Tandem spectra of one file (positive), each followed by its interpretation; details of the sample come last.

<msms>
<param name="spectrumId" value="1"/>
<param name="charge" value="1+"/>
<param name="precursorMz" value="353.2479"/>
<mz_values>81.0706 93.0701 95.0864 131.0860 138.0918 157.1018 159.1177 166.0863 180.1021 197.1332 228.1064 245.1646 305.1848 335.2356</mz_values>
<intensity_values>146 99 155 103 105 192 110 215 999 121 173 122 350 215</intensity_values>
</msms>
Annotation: The ion is C24H33O2+. A better scan would help confirm this. tR 235 s.

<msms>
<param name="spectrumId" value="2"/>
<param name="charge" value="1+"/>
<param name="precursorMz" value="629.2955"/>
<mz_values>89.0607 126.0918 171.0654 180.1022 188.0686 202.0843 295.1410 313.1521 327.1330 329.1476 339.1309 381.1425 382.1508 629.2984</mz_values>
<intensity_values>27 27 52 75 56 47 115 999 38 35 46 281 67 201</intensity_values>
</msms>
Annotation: Likely formula C33H42N4O7 ([M+Na]+, ion C33H42N4NaO7+). Class: Tetrapyrroles and derivatives. tR 232 s.
Assigned peaks: 629.2984 precursor; 295.1410 C13H19N4O4+; 202.0843 C10H13NNaO2+; 188.0686 C9H11NNaO2+; 180.1022 C10H14NO2+

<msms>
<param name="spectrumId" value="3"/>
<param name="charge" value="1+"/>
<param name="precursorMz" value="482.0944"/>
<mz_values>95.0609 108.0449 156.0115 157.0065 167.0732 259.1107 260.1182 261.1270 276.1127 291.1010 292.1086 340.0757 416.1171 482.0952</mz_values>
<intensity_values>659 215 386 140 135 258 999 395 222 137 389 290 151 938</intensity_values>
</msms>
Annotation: The ion is C22H20N5O4S2+. tR 204 s.
Assigned peaks: 482.0952 precursor; 416.1171 C22H18N5O2S+; 340.0757 C17H14N3O3S+; 261.1270 C19H17O+; 157.0065 C5H5N2O2S+; 156.0115 C6H6NO2S+; 108.0449 C6H6NO+; 95.0609 C5H7N2+

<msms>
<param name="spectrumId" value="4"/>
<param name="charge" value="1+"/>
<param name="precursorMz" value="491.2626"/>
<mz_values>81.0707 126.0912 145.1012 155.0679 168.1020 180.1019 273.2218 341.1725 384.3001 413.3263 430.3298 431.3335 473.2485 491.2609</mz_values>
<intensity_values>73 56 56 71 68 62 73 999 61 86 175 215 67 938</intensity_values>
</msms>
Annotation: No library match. No confident formula. By mass alone: 145.1012 C11H13+, 126.0912 C7H12NO+. tR 229 s.

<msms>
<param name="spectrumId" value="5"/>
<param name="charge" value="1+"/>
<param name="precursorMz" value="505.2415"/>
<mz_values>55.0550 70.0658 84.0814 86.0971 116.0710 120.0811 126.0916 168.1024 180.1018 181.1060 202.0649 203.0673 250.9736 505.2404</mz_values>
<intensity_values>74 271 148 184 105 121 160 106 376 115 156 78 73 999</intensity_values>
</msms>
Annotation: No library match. No confident formula. By mass alone: 168.1024 C9H14NO2+, 126.0916 C7H12NO+, 120.0811 C8H10N+, 116.0710 C5H10NO2+, 86.0971 C5H12N+, 84.0814 C5H10N+, 70.0658 C4H8N+. tR 192 s.

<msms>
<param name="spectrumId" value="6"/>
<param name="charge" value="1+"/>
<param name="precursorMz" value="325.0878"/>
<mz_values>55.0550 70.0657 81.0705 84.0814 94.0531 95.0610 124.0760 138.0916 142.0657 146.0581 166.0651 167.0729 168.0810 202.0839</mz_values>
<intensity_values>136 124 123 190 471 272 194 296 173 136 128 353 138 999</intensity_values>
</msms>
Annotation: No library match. No confident formula. By mass alone: 142.0657 C10H8N+, 124.0760 C7H10NO+, 95.0610 C5H7N2+, 84.0814 C5H10N+, 81.0705 C6H9+, 70.0657 C4H8N+. tR 198 s.

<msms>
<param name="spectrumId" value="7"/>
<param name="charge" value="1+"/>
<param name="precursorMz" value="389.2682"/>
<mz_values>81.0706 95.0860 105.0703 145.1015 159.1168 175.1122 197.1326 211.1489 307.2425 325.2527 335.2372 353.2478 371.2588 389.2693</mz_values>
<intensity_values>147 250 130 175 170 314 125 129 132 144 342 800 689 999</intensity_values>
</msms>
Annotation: Likely CC(CCC(=O)O)C1CCC2C3C(O)C(O)C4CC(O)CCC4(C)C3CC(O)C12C or a close isomer (C24H40O6, [M+H-2H2O]+). Class: Steroids and steroid derivatives. tR 236 s.
Chance of each structure: 3beta,7alpha,12alpha-Trihydroxychol-5-en-24-oic Acid, CC(CCC(=O)O)C1CCC2C3C(O)C=C4CC(O)CCC4(C)C3CC(O)C12C as [M+H-H2O]+ (0.11); CC(CCC(=O)O)C1CCC2C3C(O)C(O)C4CC(O)CCC4(C)C3CC(O)C12C as [M+H-2H2O]+ (0.05); CC(CCC(=O)O)C1CCC2C3C(=O)C(O)C4CC(O)CCC4(C)C3CCC12C as [M+H-H2O]+ (0.04); not listed (0.80)
Assigned peaks: 389.2693 precursor; 371.2588 C24H35O3+; 353.2478 C24H33O2+; 335.2372 C24H31O+; 325.2527 C23H33O+; 307.2425 C23H31+; 211.1489 C16H19+; 197.1326 C15H17+; 175.1122 C12H15O+; 159.1168 C12H15+; 145.1015 C11H13+; 105.0703 C8H9+; 95.0860 C7H11+; 81.0706 C6H9+

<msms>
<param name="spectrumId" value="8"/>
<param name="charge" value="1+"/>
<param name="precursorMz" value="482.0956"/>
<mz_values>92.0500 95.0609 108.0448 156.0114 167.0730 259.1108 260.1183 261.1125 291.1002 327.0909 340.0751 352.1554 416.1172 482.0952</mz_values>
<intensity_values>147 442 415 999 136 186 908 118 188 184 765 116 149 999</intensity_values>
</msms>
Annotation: Likely formula C22H19N5O4S2 ([M+H]+, ion C22H20N5O4S2+). tR 188 s.
Assigned peaks: 482.0952 precursor; 416.1172 C22H18N5O2S+; 340.0751 C17H14N3O3S+; 327.0909 C16H15N4O2S+; 156.0114 C6H6NO2S+; 108.0448 C6H6NO+; 95.0609 C5H7N2+; 92.0500 C6H6N+

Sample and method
Species: Homo sapiens
MS platform: Q Exactive
Sample metadata: time: visit T3; clinical group: rheumatoid arthritis; extract: methanol-water (1:1); method: C18 reverse phase, ESI positive, Q Exactive; material: feces; treatment: anti-inflammatory diet
Project: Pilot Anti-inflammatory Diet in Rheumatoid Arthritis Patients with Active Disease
